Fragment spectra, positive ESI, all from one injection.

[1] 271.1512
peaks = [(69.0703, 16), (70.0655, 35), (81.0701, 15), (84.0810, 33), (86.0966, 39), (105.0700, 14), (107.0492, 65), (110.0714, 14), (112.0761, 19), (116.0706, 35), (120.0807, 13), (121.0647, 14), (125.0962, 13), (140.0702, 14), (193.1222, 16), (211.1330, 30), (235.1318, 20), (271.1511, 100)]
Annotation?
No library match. Candidate ion formulas, none certain: C8H24N4O4P+ (100% of fragment height). Precursor loses 2 H2O to 235.1318. Low-mass fragments fit 120.0807 C8H10N+, 105.0700 C8H9+, 86.0966 C5H12N+, 84.0810 C5H10N+, 81.0701 C6H9+, 70.0655 C4H8N+, 69.0703 C5H9+. Commonly read as 120.0807 (phenylalanine immonium), 86.0966 (leucine or isoleucine immonium), 84.0810 (lysine or pipecolate immonium), though other structures fit. tR 141 s.

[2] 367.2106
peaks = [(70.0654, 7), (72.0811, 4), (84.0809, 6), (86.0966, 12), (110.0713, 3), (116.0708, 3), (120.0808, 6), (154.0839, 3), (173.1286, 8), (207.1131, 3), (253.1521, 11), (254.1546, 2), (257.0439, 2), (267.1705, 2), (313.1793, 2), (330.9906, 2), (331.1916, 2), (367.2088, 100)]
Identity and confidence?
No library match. Formula: undetermined. Precursor loses 2 H2O to 331.1916, 3 H2O to 313.1793. Low-mass fragments fit 120.0808 C8H10N+, 116.0708 C5H10NO2+, 86.0966 C5H12N+, 84.0809 C5H10N+, 72.0811 C4H10N+, 70.0654 C4H8N+. Commonly read as 120.0808 (phenylalanine immonium), 86.0966 (leucine or isoleucine immonium), 84.0809 (lysine or pipecolate immonium), though other structures fit. tR 146 s.

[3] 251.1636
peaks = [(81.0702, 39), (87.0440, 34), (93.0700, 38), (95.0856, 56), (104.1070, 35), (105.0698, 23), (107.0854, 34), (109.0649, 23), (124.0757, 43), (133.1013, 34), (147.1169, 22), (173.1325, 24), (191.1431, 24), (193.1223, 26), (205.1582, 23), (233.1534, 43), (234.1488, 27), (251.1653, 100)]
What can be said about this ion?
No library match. Formula: undetermined. Precursor loses H2O to 233.1534, CH2O2 to 205.1582, C2H4O2 to 191.1431. Low-mass fragments fit 173.1325 C13H17+, 147.1169 C11H15+, 107.0854 C8H11+, 105.0698 C8H9+, 104.1070 C5H14NO+, 95.0856 C7H11+, 93.0700 C7H9+, 87.0440 C4H7O2+, 81.0702 C6H9+. Commonly read as 104.1070 (choline), though other structures fit. tR 138 s.

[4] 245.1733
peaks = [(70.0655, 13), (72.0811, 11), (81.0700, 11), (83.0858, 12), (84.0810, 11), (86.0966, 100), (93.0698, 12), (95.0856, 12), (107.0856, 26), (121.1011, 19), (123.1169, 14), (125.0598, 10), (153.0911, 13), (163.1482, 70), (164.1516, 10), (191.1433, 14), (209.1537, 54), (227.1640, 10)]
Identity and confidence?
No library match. Formula: undetermined. Precursor loses 2 H2O to 209.1537. Low-mass fragments fit 123.1169 C9H15+, 95.0856 C7H11+, 86.0966 C5H12N+, 84.0810 C5H10N+, 83.0858 C6H11+, 81.0700 C6H9+, 72.0811 C4H10N+, 70.0655 C4H8N+. Commonly read as 86.0966 (leucine or isoleucine immonium), though other structures fit. tR 147 s.

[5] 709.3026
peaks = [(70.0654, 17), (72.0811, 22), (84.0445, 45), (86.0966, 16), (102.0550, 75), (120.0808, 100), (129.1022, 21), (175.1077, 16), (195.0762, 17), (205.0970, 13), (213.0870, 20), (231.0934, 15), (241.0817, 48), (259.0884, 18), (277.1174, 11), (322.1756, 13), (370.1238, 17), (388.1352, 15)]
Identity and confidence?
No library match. Candidate ion formulas, none certain: C30H49N2O17+ (100% of fragment height). Low-mass fragments fit 120.0808 C8H10N+, 102.0550 C4H8NO2+, 86.0966 C5H12N+, 84.0445 C4H6NO+, 72.0811 C4H10N+, 70.0654 C4H8N+. Commonly read as 120.0808 (phenylalanine immonium), 86.0966 (leucine or isoleucine immonium), 84.0445 (glutamate or glutamine fragment), though other structures fit. tR 142 s.

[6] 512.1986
peaks = [(70.0655, 94, "C4H8N+"), (72.0811, 33, "C4H10N+"), (84.0444, 19, "C4H6NO+"), (84.0809, 27, "C5H10N+"), (86.0966, 75, "C5H12N+"), (110.0718, 17, "C5H8N3+"), (116.0708, 25, "C5H10NO2+"), (120.0808, 43, "C8H10N+"), (129.1024, 24, "C6H13N2O+"), (136.0757, 21, "C8H10NO+"), (140.0705, 34, "C7H10NO2+"), (148.0758, 30, "C9H10NO+"), (287.1388, 53, "C16H19N2O3+"), (299.1382, 28, "C17H19N2O3+"), (327.1338, 100, "C18H19N2O4+"), (328.1364, 22), (353.1138, 29, "C19H17N2O5+"), (468.2149, 19, "C25H30N3O6+ (loss of CO2)")]
What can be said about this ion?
Best ion formula, uncertain: C26H30N3O8+. This scan alone may not settle the call. tR 146 s.

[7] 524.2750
peaks = [(70.0655, 38, "C4H8N+"), (72.0811, 23, "C4H10N+"), (74.0603, 9, "C3H8NO+"), (84.0444, 10, "C4H6NO+"), (84.0809, 19, "C5H10N+"), (86.0966, 100, "C5H12N+"), (102.0550, 7, "C4H8NO2+"), (110.0713, 13, "C5H8N3+"), (116.0706, 13, "C5H10NO2+"), (120.0808, 33, "C8H10N+"), (129.1022, 14, "C6H13N2O+"), (136.0755, 9, "C8H10NO+"), (156.0770, 7, "C6H10N3O2+"), (177.1022, 29, "C10H13N2O+"), (187.1441, 8, "C9H19N2O2+"), (205.0975, 19), (215.1397, 16), (318.1822, 9)]
Which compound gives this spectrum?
Best ion formula, uncertain: C27H39N3NaO6+. Another ion of the same compound would help confirm this. tR 139 s.

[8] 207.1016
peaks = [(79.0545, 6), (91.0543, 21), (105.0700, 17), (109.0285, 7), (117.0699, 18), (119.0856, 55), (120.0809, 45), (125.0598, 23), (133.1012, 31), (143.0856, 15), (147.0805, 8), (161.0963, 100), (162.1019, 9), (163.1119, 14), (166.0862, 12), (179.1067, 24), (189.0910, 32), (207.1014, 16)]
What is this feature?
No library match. Formula: undetermined. Precursor loses H2O to 189.0910, CO to 179.1067, CH2O2 to 161.0963, CH2O2 + H2O to 143.0856. Low-mass fragments fit 143.0856 C11H11+, 119.0856 C9H11+, 117.0699 C9H9+, 105.0700 C8H9+, 91.0543 C7H7+, 79.0545 C6H7+. Commonly read as 91.0543 (benzyl or tropylium), though other structures fit. tR 137 s.

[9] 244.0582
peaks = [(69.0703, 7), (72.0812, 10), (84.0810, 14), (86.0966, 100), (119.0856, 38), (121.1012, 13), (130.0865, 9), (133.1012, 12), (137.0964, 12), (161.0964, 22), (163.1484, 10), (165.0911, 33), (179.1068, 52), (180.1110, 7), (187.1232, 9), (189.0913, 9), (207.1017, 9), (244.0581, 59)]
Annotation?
Best ion formula, uncertain: C11H11NNaO4+. Another ion of the same compound would help confirm this. Some main peaks are unassigned, so the spectrum may be mixed. tR 140 s.

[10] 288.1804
peaks = [(70.0655, 55), (72.0812, 39), (81.0700, 43, "C6H9+"), (84.0810, 64), (86.0965, 42), (93.0699, 31, "C7H9+"), (95.0857, 37, "C7H11+"), (105.0699, 28, "C8H9+"), (107.0852, 25, "C8H11+"), (109.1012, 28, "C8H13+"), (128.0706, 91), (133.1010, 34), (156.0658, 56, "C7H10NO3+"), (174.0764, 69, "C7H12NO4+"), (193.1221, 31, "C12H17O2+ (loss of C2H9NO3)"), (233.1531, 37), (251.1641, 100), (252.1671, 29)]
Best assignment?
Best ion formula, uncertain: C14H26NO5+. tR 138 s.

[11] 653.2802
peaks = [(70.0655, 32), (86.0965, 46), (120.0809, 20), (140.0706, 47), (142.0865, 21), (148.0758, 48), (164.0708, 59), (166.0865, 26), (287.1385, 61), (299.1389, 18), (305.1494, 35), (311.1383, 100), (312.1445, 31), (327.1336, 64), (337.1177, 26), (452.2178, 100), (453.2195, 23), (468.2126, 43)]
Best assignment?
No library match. Formula: undetermined. Low-mass fragments fit 120.0809 C8H10N+, 86.0965 C5H12N+, 70.0655 C4H8N+. Commonly read as 120.0809 (phenylalanine immonium), 86.0965 (leucine or isoleucine immonium), 70.0655 (proline immonium), though other structures fit. tR 142 s.

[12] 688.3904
peaks = [(70.0655, 10, "C4H8N+"), (72.0811, 33, "C4H10N+"), (84.0446, 10, "C4H6NO+"), (86.0966, 100, "C5H12N+"), (101.0710, 8, "C4H9N2O+"), (131.1180, 32, "C6H15N2O+"), (159.1131, 5, "C7H15N2O2+"), (199.0714, 7), (204.0631, 13, "C7H6N7O+"), (208.0965, 6, "C11H14NO3+"), (225.1234, 15, "C11H17N2O3+"), (228.0636, 6, "C9H6N7O+"), (242.1499, 34, "C11H20N3O3+"), (258.1083, 7), (298.1394, 11), (345.1424, 7), (371.1926, 10), (539.2831, 5)]
Best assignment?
Ion C30H54N7O11+, likely [M+H]+ of C30H53N7O11; structure open. tR 140 s.

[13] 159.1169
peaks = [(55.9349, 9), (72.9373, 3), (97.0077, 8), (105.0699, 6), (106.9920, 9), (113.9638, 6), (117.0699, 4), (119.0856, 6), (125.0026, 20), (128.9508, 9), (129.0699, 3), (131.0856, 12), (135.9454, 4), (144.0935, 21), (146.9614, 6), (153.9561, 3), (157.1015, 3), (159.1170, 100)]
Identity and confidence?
Best ion formula, uncertain: C12H15+. tR 150 s.

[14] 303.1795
peaks = [(69.0703, 13, "C5H9+"), (73.0651, 12, "C4H9O+"), (84.0810, 6), (97.0649, 10, "C6H9O+"), (115.0754, 99, "C6H11O2+"), (116.0789, 7), (119.0856, 38, "C9H11+"), (121.1011, 7), (159.1170, 61, "C12H15+"), (160.1204, 8), (161.1327, 8, "C12H17+"), (163.1120, 8, "C11H15O+"), (180.1023, 8), (203.1432, 100, "C14H19O+"), (204.1465, 19), (221.1539, 23, "C14H21O2+ (loss of CH6O4)"), (231.1381, 14, "C15H19O2+ (loss of H8O4)"), (249.1484, 8, "C15H21O3+ (loss of 3 H2O)")]
What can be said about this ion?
Ion C15H27O6+, likely [M+H]+ of C15H26O6; structure open. tR 150 s.

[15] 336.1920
peaks = [(70.0655, 13, "C4H8N+"), (72.0811, 4, "C4H10N+"), (75.0556, 11, "C2H7N2O+"), (84.0809, 5, "C5H10N+"), (86.0966, 39, "C5H12N+"), (120.0808, 100, "C8H10N+"), (121.0842, 8), (132.1020, 9, "C6H14NO2+"), (137.0458, 5), (143.1180, 73, "C7H15N2O+"), (144.1217, 5), (159.0916, 4, "C10H11N2+"), (166.0864, 18, "C9H12NO2+"), (170.0601, 4, "C11H8NO+"), (171.1130, 12, "C8H15N2O2+"), (177.1025, 8, "C10H13N2O+"), (189.1235, 10, "C8H17N2O3+"), (205.0973, 12, "C11H13N2O2+")]
What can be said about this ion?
Tentatively Gly-Leu-Phe, CC(C)CC(NC(=O)CN)C(=O)NC(Cc1ccccc1)C(=O)O or a related isomer (C17H25N3O4, [M+H]+). tR 148 s.
Chance of each structure for C17H25N3O4 [M+H]+: Gly-Leu-Phe, CC(C)CC(NC(=O)CN)C(=O)NC(Cc1ccccc1)C(=O)O, p=29% | Gly-Phe-Leu, CC(C)CC(NC(=O)C(Cc1ccccc1)NC(=O)CN)C(=O)O, p=5% | Gly-Phe-Ile, CCC(C)C(NC(=O)C(Cc1ccccc1)NC(=O)CN)C(=O)O, p=5% | Gly-Ile-Phe, CCC(C)C(NC(=O)CN)C(=O)NC(Cc1ccccc1)C(=O)O, p=5% | other, p=56%

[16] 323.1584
peaks = [(70.0655, 5, "C4H8N+"), (72.0812, 4, "C4H10N+"), (81.0701, 5, "C6H9+"), (83.0493, 2), (84.0810, 7, "C5H10N+"), (86.0966, 8, "C5H12N+"), (95.0856, 3), (101.0596, 3), (110.0715, 2), (116.0707, 3), (120.0805, 3), (121.1013, 2), (124.0757, 22, "C7H10NO+"), (136.0757, 9, "C8H10NO+"), (164.0708, 100, "C9H10NO2+"), (165.0741, 10), (182.0813, 83, "C9H12NO3+"), (183.0848, 8)]
Identity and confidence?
Best ion formula, uncertain: C16H23N2O5+. tR 143 s.

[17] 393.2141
peaks = [(70.0655, 7, "C4H8N+"), (84.0809, 6, "C5H10N+"), (86.0966, 36, "C5H12N+"), (87.0554, 6, "C3H7N2O+"), (120.0808, 100, "C8H10N+"), (121.0842, 8), (130.0652, 20, "C9H8N+"), (132.1020, 6, "C6H14NO2+"), (166.0863, 10, "C9H12NO2+"), (172.0758, 7, "C11H10NO+"), (175.0866, 17, "C10H11N2O+"), (200.0708, 5, "C12H10NO2+"), (201.1234, 55, "C9H17N2O3+"), (217.0974, 20, "C12H13N2O2+"), (229.1187, 8, "C10H17N2O4+"), (234.1238, 66, "C12H16N3O2+"), (235.1270, 9), (262.1185, 16, "C13H16N3O3+")]
Which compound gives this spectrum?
Tentatively Asn-Phe-Leu, CC(C)CC(NC(=O)C(Cc1ccccc1)NC(=O)C(N)CC(N)=O)C(=O)O or a related isomer (C19H28N4O5, [M+H]+). Class: Polypeptides. tR 148 s.
Chance of each structure for C19H28N4O5 [M+H]+: Asn-Phe-Leu, CC(C)CC(NC(=O)C(Cc1ccccc1)NC(=O)C(N)CC(N)=O)C(=O)O, p=32% | Asn-Phe-Ile, CCC(C)C(NC(=O)C(Cc1ccccc1)NC(=O)C(N)CC(N)=O)C(=O)O, p=9% | other, p=59%

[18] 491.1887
peaks = [(70.0655, 18, "C4H8N+"), (72.0811, 6, "C4H10N+"), (84.0445, 3), (84.0809, 6, "C5H10N+"), (86.0966, 14, "C5H12N+"), (116.0707, 3), (120.0809, 7, "C8H10N+"), (129.1024, 4), (136.0761, 2), (215.1394, 2), (257.0896, 100), (258.0924, 13)]
What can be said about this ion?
Best ion formula, uncertain: C24H28N4NaO6+. tR 145 s.

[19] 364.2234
peaks = [(70.0655, 5, "C4H8N+"), (72.0811, 44, "C4H10N+"), (84.0809, 5, "C5H10N+"), (86.0966, 7, "C5H12N+"), (116.0706, 3), (118.0865, 2), (120.0808, 100, "C8H10N+"), (121.0843, 8), (152.0707, 10, "C8H10NO2+"), (166.0864, 10, "C9H12NO2+"), (194.0812, 19, "C10H12NO3+"), (195.0851, 2), (217.1550, 5, "C10H21N2O3+"), (219.1495, 65, "C13H19N2O+"), (220.1528, 9), (247.1442, 20, "C14H19N2O2+"), (248.1478, 3), (364.2208, 4, "C19H30N3O4+ (precursor)")]
What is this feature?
Tentatively Val-Phe-Val, CC(C)C(N)C(=O)NC(Cc1ccccc1)C(=O)NC(C(=O)O)C(C)C or a related isomer (C19H29N3O4, [M+H]+). Class: Polypeptides. tR 143 s.
Chance of each structure for C19H29N3O4 [M+H]+: Phe-Val-Val, CC(C)C(NC(=O)C(NC(=O)C(N)Cc1ccccc1)C(C)C)C(=O)O, p=30% | Val-Phe-Val, CC(C)C(N)C(=O)NC(Cc1ccccc1)C(=O)NC(C(=O)O)C(C)C, p=5% | other, p=65%

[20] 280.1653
peaks = [(84.0809, 3), (86.0965, 5, "C5H12N+"), (120.0809, 7, "C8H10N+"), (189.1031, 3), (191.0817, 10, "C10H11N2O2+ (loss of C4H11NO)"), (217.0975, 21, "C12H13N2O2+ (loss of C2H9NO)"), (218.1014, 3), (234.1254, 2), (235.1079, 100, "C12H15N2O3+ (loss of C2H7N)"), (236.1110, 14), (245.1371, 7)]
Best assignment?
Best ion formula, uncertain: C14H22N3O3+. tR 145 s.

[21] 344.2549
peaks = [(69.0703, 2), (70.0655, 5, "C4H8N+"), (72.0811, 28, "C4H10N+"), (84.0809, 3), (86.0966, 100, "C5H12N+"), (87.0998, 5), (116.0707, 3), (132.1019, 4, "C6H14NO2+"), (162.0551, 24, "C9H8NO2+"), (163.0585, 3), (165.0545, 3), (185.1649, 45, "C10H21N2O+"), (186.1685, 5), (199.1806, 12, "C11H23N2O+"), (213.1599, 19, "C11H21N2O2+"), (214.1635, 2), (227.1757, 5, "C12H23N2O2+"), (231.1706, 5, "C11H23N2O3+")]
Which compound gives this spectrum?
Tentatively Val-Leu-Ile, CCC(C)C(NC(=O)C(CC(C)C)NC(=O)C(N)C(C)C)C(=O)O or a related isomer (C17H33N3O4, [M+H]+). Class: Polypeptides. tR 141 s.
Chance of each structure for C17H33N3O4 [M+H]+: Val-Ile-Ile, CCC(C)C(NC(=O)C(NC(=O)C(N)C(C)C)C(C)CC)C(=O)O, p=6% | Val-Ile-Leu, CCC(C)C(NC(=O)C(N)C(C)C)C(=O)NC(CC(C)C)C(=O)O, p=4% | Val-Leu-Ile, CCC(C)C(NC(=O)C(CC(C)C)NC(=O)C(N)C(C)C)C(=O)O, p=3% | other, p=87%

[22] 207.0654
peaks = [(73.0651, 15), (76.0395, 17), (84.9598, 59), (91.0543, 32, "C7H7+"), (105.0700, 44, "C8H9+"), (119.0492, 63, "C8H7O+ (loss of C3H4O3)"), (119.0857, 13, "C9H11+ (loss of C2O4)"), (125.9863, 12), (143.9969, 17), (147.0441, 62, "C9H7O2+ (loss of C2H4O2)"), (147.0807, 15), (149.0599, 22, "C9H9O2+ (loss of C2H2O2)"), (161.0963, 11), (161.1326, 22), (162.0551, 17), (175.0392, 100, "C10H7O3+ (loss of CH4O)"), (192.0419, 17, "C10H8O4+•"), (207.0654, 53, "C11H11O4+ (precursor)")]
Annotation?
[M+H-H2O]+ of C11H12O5; probably Sinapic acid, COc1cc(C=CC(=O)O)cc(OC)c1O or a near isomer. tR 148 s.
Chance of each structure: Sinapic acid, COc1cc(C=CC(=O)O)cc(OC)c1O as [M+H-H2O]+, p=46% | 4-methoxy-8h-[1,3]dioxolo[4,5-h]chromene, COc1cc2c(c3c1OCO3)OCC=C2 as [M+H]+, p=4% | other, p=50%

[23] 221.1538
peaks = [(69.0703, 34, "C5H9+"), (73.0651, 36, "C4H9O+"), (93.0699, 7, "C7H9+"), (97.0648, 12, "C6H9O+"), (105.0698, 9, "C8H9+"), (107.0855, 7, "C8H11+"), (115.0754, 55, "C6H11O2+"), (119.0492, 6, "C8H7O+"), (119.0856, 74, "C9H11+"), (120.0889, 7), (121.1012, 11), (133.1012, 8), (159.1170, 100, "C12H15+ (loss of C2H6O2)"), (160.1202, 14), (161.1326, 33, "C12H17+ (loss of C2H4O2)"), (175.1483, 9, "C13H19+ (loss of CH2O2)"), (203.1431, 17, "C14H19O+ (loss of H2O)"), (221.1534, 6, "C14H21O2+ (precursor)")]
What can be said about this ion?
Ion C14H21O2+, likely [M+H]+ of C14H20O2; structure open. tR 149 s.

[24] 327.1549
peaks = [(70.0655, 25, "C4H8N+"), (72.0811, 13, "C4H10N+"), (84.0810, 21, "C5H10N+"), (86.0966, 25, "C5H12N+"), (110.0714, 13), (116.0707, 19, "C5H10NO2+"), (178.1228, 27, "C11H16NO+"), (222.1127, 53, "C12H16NO3+"), (224.1284, 39, "C12H18NO3+"), (249.1236, 25, "C13H17N2O3+ (loss of C2H6O3)"), (250.1072, 100, "C13H16NO4+ (loss of C2H7NO2)"), (251.1105, 17), (264.1233, 29, "C14H18NO4+ (loss of CH5NO2)"), (267.1338, 52, "C13H19N2O4+ (loss of C2H4O2)"), (274.1070, 42, "C15H16NO4+ (loss of 2 H2O + NH3)"), (275.1098, 9), (292.1174, 99, "C15H18NO5+ (loss of H2O + NH3)"), (293.1217, 20)]
Which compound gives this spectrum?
Best ion formula, uncertain: C15H23N2O6+. tR 142 s.

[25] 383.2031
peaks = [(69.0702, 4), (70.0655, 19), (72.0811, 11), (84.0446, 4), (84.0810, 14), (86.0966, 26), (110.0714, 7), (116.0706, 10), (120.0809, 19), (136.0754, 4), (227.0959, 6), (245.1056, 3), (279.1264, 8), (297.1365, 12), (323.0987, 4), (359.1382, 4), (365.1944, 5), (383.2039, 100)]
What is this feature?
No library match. Formula: undetermined. Precursor loses H2O to 365.1944. Low-mass fragments fit 120.0809 C8H10N+, 116.0706 C5H10NO2+, 86.0966 C5H12N+, 84.0810 C5H10N+, 84.0446 C4H6NO+, 72.0811 C4H10N+, 70.0655 C4H8N+, 69.0702 C5H9+. Commonly read as 120.0809 (phenylalanine immonium), 86.0966 (leucine or isoleucine immonium), 84.0810 (lysine or pipecolate immonium), though other structures fit. tR 148 s.

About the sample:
Organism: Mus musculus
Instrument: Q Exactive
Preparation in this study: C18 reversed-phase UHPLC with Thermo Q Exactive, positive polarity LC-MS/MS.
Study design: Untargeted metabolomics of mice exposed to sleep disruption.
Treatment: sleep disruption (group not specified)
Strain: C57BL/6N
Method: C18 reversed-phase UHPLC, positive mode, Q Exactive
Study: ONR MouseStudy
Keywords: Sleep disruption
